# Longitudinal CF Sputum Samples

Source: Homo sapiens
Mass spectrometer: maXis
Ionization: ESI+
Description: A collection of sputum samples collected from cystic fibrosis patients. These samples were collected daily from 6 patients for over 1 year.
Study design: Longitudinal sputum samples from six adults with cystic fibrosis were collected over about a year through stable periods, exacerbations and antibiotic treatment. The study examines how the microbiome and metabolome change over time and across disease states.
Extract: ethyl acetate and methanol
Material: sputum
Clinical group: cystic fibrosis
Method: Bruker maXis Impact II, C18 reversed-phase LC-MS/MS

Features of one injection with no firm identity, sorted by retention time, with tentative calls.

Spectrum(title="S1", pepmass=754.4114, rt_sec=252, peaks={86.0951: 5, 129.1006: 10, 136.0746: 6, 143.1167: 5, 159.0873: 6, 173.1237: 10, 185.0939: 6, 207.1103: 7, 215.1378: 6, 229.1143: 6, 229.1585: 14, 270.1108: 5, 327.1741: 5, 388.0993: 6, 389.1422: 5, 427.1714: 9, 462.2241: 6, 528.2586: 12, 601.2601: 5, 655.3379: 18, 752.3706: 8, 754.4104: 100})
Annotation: Likely formula C36H57N7O9 ([M+Na]+, ion C36H57N7NaO9+). This ion alone may not settle the call. (p = 0.79).
Fragment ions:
754.4104: C36H57N7NaO9+ (precursor)
655.3379: C31H48N6NaO8+ loss of C5H9NO
601.2601: C28H37N6O9+
528.2586: C21H39N5NaO9+
270.1108: C16H16NO3+
229.1143: C8H18N2NaO4+
215.1378: C10H19N2O3+
207.1103: C9H13N5O+•
185.0939: C11H11N3+•
143.1167: C7H15N2O+
136.0746: C8H10NO+
129.1006: C6H13N2O+
86.0951: C5H12N+

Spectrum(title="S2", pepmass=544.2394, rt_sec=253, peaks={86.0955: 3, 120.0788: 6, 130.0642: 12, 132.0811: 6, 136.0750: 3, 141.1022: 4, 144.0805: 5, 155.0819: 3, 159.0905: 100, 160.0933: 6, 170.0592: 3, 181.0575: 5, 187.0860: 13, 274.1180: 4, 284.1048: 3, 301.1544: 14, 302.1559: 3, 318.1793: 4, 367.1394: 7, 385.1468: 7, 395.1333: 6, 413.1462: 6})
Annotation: Likely formula C26H33N5O8 ([M+H]+, ion C26H34N5O8+). (p = 0.75).
Fragment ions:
413.1462: C25H21N2O4+
395.1333: C20H19N4O5+
385.1468: C19H21N4O5+
301.1544: C20H19N3+•
187.0860: C11H11N2O+
159.0905: C10H11N2+
144.0805: C10H10N+
130.0642: C9H8N+

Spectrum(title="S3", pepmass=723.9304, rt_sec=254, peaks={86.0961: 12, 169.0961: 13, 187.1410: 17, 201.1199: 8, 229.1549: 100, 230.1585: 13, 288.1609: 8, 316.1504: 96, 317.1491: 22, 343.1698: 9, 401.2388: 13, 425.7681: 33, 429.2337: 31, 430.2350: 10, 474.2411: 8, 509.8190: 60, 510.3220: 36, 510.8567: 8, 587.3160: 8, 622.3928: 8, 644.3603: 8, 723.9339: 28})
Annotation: By mass alone: 169.0961 C8H13N2O2+, 86.0961 C5H12N+. No formula scored well. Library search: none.

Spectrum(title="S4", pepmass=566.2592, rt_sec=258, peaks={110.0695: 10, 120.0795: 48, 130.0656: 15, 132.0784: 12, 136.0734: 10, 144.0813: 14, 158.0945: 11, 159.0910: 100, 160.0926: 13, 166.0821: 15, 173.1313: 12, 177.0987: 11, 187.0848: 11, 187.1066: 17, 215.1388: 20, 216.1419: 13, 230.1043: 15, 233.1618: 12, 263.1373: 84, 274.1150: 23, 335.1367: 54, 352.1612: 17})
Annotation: Likely formula C29H35N5O7 ([M+H]+, ion C29H36N5O7+). Likely class: Polypeptides. (p = 0.71).
Fragment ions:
352.1612: C17H24N2O6+•
335.1367: C20H19N2O3+
274.1150: C11H18N2O6+•
263.1373: C14H19N2O3+
233.1618: C12H19N5+•
230.1043: C13H14N2O2+•
187.1066: C8H15N2O3+
187.0848: C11H11N2O+
173.1313: C13H17+
159.0910: C10H11N2+
158.0945: C11H12N+
136.0734: C6H8N4+•
120.0795: C8H10N+
Structure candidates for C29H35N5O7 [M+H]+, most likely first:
CC(C)C(NC(=O)C(Cc1c[nH]c2ccccc12)NC(=O)C(N)Cc1ccccc1)C(=O)NC(CC(=O)O)C(=O)O 15%
other 85%

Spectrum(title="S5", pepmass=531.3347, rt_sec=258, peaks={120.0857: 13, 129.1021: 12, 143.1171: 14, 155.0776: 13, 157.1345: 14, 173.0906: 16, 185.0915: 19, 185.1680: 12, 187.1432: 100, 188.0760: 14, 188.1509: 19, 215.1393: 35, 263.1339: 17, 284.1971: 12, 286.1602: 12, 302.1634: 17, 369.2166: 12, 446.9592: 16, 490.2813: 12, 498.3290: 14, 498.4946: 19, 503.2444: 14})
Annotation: By mass alone: 173.0906 C7H13N2O3+, 143.1171 C7H15N2O+, 129.1021 C6H13N2O+. No formula scored well. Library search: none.

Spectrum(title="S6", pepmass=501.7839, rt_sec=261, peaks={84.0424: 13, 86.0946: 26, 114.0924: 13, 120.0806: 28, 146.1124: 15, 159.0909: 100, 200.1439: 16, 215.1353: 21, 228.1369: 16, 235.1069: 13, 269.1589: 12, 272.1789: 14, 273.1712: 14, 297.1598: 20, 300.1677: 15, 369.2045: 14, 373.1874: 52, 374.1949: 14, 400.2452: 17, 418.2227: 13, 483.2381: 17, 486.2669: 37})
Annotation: By mass alone: 159.0909 C10H11N2+, 120.0806 C8H10N+. No formula scored well. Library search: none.

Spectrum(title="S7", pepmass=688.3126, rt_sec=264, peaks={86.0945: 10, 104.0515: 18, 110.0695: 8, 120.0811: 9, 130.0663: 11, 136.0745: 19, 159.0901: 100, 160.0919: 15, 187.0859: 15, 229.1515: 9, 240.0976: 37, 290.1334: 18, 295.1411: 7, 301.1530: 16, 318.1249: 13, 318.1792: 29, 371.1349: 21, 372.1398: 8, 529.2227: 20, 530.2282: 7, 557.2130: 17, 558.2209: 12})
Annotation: By mass alone: 159.0901 C10H11N2+, 136.0745 C8H10NO+. No formula scored well. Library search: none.

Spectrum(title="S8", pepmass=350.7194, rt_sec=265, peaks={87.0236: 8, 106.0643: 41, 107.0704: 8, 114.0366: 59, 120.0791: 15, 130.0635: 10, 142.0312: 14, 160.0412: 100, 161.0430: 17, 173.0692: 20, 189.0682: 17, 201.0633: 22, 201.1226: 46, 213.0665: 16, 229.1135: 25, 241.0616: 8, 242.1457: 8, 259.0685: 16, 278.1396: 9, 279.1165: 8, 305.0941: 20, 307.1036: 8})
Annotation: By mass alone: 106.0643 C7H8N+. No formula scored well. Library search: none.

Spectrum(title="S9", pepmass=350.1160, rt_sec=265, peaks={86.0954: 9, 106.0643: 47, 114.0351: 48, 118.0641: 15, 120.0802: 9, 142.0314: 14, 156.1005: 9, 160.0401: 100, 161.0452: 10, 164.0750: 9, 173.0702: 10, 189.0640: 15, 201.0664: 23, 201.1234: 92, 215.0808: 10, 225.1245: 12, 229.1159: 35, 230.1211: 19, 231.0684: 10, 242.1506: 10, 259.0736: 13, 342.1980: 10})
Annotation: Ion formula probably C16H20N3O4S+. A better scan would help confirm this.

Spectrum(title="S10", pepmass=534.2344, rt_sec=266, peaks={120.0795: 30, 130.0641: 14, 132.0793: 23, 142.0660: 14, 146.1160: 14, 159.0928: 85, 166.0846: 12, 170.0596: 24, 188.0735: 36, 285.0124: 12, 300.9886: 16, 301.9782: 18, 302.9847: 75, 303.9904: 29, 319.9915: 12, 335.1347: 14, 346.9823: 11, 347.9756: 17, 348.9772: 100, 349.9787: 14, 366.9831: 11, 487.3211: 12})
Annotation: The ion is C28H32N5O6+. A better scan would help confirm this.

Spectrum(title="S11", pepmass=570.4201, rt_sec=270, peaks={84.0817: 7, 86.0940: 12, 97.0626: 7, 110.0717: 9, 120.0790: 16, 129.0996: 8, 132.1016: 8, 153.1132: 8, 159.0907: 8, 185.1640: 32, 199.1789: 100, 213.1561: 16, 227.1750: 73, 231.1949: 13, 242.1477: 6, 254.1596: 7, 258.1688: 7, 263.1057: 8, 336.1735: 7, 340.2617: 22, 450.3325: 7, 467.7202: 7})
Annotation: Ion formula probably C29H56N5O6+. A better scan would help confirm this. (p = 0.80).
Fragment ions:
263.1057: C18H15O2+
254.1596: C11H20N5O2+
242.1477: C11H20N3O3+
231.1949: C13H27O3+
227.1750: C12H23N2O2+
199.1789: C11H23N2O+
185.1640: C10H21N2O+
159.0907: C10H11N2+
153.1132: C7H13N4+
132.1016: C6H14NO2+
Structure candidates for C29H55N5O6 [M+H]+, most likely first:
CC(C)CC(N)C(=O)NC(C(=O)NC(CC(C)C)C(=O)NC(CC(C)C)C(=O)NC(CC(C)C)C(=O)O)C(C)C 9%
CCC(C)C(N)C(=O)NC(C(=O)NC(C(=O)NC(C(=O)NC(C(=O)O)C(C)C)C(C)CC)C(C)CC)C(C)CC 5%
CCC(C)C(N)C(=O)NC(C(=O)NC(C(=O)NC(C(=O)NC(C(=O)O)C(C)CC)C(C)CC)C(C)CC)C(C)C 4%
CCC(C)C(NC(=O)C(N)CC(C)C)C(=O)NC(C(=O)NC(C(=O)NC(C(=O)O)C(C)C)C(C)CC)C(C)CC (in silico) 3%
other 79%

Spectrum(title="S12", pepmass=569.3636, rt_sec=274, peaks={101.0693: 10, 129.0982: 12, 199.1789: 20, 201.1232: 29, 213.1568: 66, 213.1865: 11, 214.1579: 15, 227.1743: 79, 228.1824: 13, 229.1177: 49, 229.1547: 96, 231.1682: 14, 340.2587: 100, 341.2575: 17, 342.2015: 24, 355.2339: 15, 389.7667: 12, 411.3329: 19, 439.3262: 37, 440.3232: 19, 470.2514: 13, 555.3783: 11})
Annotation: Ion formula probably C27H49N6O7+. A better scan would help confirm this. (p = 0.80).
Fragment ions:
439.3262: C23H43N4O4+
355.2339: C19H33NO5+•
341.2575: C22H33N2O+
231.1682: C11H23N2O3+
227.1743: C12H23N2O2+
199.1789: C11H23N2O+

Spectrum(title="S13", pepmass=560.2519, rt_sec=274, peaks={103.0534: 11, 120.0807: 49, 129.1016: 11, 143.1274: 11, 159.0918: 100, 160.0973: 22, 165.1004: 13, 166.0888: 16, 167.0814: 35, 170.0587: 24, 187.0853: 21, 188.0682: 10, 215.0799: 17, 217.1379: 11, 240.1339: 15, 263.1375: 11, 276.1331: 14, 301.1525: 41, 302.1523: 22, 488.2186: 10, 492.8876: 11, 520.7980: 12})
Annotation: Likely formula C27H37N5O6S ([M+H]+, ion C27H38N5O6S+). A better scan would help confirm this. (p = 0.74).
Fragment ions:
488.2186: C25H34N3O5S+ loss of C2H4N2O
276.1331: C14H18N3O3+
263.1375: C14H19N2O3+
240.1339: C13H20O4+•
188.0682: C9H8N4O+•
187.0853: C11H11N2O+
167.0814: C8H11N2O2+
166.0888: C6H16NO2S+
165.1004: C9H13N2O+
143.1274: C6H15N4+
129.1016: C6H13N2O+
120.0807: C8H10N+
103.0534: C8H7+

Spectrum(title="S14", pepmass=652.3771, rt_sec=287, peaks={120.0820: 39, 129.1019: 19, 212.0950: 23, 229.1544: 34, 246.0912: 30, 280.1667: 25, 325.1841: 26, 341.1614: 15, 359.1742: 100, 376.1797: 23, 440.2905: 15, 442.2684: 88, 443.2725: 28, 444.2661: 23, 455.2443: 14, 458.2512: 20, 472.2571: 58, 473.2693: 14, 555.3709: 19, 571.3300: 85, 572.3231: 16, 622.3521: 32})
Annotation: By mass alone: 129.1019 C6H13N2O+. No formula scored well. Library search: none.

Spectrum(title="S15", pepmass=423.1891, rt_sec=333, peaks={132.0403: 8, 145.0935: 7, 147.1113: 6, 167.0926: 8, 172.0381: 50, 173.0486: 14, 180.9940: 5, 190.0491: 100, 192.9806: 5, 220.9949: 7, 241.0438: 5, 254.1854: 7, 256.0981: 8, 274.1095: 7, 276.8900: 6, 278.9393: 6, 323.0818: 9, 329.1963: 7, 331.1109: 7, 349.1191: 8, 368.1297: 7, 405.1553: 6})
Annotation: Likely formula C24H26N2O5 ([M+H]+, ion C24H27N2O5+). A better scan would help confirm this. (p = 0.73).
Fragment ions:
190.0491: C10H8NO3+
172.0381: C10H6NO2+
147.1113: C6H15N2O2+

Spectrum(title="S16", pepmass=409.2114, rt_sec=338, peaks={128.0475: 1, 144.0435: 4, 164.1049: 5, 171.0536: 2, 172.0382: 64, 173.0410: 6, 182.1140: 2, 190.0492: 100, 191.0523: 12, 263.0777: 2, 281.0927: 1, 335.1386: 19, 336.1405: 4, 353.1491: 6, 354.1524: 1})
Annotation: Likely formula C24H28N2O4 ([M+H]+, ion C24H29N2O4+). A better scan would help confirm this. (p = 0.72).
Fragment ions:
190.0492: C10H8NO3+
172.0382: C10H6NO2+
144.0435: C9H6NO+

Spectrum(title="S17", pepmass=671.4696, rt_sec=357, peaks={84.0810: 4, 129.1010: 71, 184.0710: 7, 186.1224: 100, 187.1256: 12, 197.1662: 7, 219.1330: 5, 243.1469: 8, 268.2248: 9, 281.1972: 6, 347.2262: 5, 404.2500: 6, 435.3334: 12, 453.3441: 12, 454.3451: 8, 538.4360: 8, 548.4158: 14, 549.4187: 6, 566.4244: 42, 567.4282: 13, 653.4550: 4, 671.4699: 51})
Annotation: Likely formula C33H62N6O8 ([M+H]+, ion C33H63N6O8+). (p = 0.81).
Fragment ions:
671.4699: C33H63N6O8+ (precursor)
653.4550: C33H61N6O7+ loss of H2O
566.4244: C30H56N5O5+
454.3451: C21H48N3O7+
435.3334: C26H45NO4+•
347.2262: C15H31N4O5+
268.2248: C16H30NO2+
243.1469: C15H19N2O+
186.1224: C8H16N3O2+
184.0710: C7H10N3O3+
129.1010: C6H13N2O+
84.0810: C5H10N+

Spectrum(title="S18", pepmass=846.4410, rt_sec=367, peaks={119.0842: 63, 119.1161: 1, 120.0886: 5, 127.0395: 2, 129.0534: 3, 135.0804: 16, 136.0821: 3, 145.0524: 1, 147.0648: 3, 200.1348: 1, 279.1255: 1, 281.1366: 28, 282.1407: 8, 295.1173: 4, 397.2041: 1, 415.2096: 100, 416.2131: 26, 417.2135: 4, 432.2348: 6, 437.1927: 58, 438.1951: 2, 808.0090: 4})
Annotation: Ion formula probably C48H64NO12+. This ion alone may not settle the call. (p = 0.71).
Fragment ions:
437.1927: C26H29O6+
432.2348: C24H34NO6+
415.2096: C24H31O6+
281.1366: C15H21O5+
135.0804: C9H11O+
119.0842: C9H11+

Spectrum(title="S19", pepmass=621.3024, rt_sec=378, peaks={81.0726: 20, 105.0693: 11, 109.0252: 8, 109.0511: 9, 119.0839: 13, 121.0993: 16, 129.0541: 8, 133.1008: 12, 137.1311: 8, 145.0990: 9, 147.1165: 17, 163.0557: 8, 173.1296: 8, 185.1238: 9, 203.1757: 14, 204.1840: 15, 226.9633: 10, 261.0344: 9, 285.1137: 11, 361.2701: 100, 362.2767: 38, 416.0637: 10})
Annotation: A weak lead: LPI 20:4, C29H49O12P, [M+H]+. A better scan would help confirm this. (p = 0.60).
Fragment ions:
361.2701: C23H37O3+
261.0344: C6H14O9P+
147.1165: C11H15+
137.1311: C10H17+
133.1008: C10H13+
129.0541: C6H9O3+
119.0839: C9H11+
105.0693: C8H9+

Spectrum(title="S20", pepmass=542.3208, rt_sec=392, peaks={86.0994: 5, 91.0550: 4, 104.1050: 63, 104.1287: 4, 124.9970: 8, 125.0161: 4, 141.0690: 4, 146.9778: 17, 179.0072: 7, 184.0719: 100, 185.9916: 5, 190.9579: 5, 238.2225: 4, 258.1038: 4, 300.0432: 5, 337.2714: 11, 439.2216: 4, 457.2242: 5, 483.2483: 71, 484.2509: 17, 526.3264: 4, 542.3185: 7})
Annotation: A weak lead: LPC 20:5, C28H48NO7P, [M+H]+. A better scan would help confirm this. (p = 0.53).
Fragment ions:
542.3185: C28H49NO7P+ (precursor)
483.2483: C25H40O7P+ loss of C3H9N
439.2216: C23H36O6P+
337.2714: C21H37O3+
184.0719: C5H15NO4P+

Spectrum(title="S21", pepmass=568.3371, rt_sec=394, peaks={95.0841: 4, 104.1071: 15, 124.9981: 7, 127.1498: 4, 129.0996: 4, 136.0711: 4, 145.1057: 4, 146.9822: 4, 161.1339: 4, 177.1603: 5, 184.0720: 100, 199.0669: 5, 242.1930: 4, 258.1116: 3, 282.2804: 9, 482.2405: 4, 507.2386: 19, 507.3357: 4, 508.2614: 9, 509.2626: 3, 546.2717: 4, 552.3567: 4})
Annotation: Likely the lipid LPC 22:6 (C30H50NO7P, [M+H]+). (p = 0.74).
Fragment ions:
184.0720: C5H15NO4P+
124.9981: C2H6O4P+
104.1071: C5H14NO+

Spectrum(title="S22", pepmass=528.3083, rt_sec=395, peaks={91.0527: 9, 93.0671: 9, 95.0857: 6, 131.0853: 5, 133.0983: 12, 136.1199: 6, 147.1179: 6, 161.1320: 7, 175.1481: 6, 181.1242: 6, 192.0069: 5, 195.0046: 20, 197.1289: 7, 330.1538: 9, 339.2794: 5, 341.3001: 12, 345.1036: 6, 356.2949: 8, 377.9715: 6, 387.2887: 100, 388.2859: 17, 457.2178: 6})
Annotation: Ion formula probably C27H47NO7P+. Likely class: Glycerophospholipids. (p = 0.70).
Fragment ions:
197.1289: C8H22O3P+
195.0046: C5H8O6P+
161.1320: C12H17+
131.0853: C10H11+
95.0857: C7H11+
91.0527: C7H7+
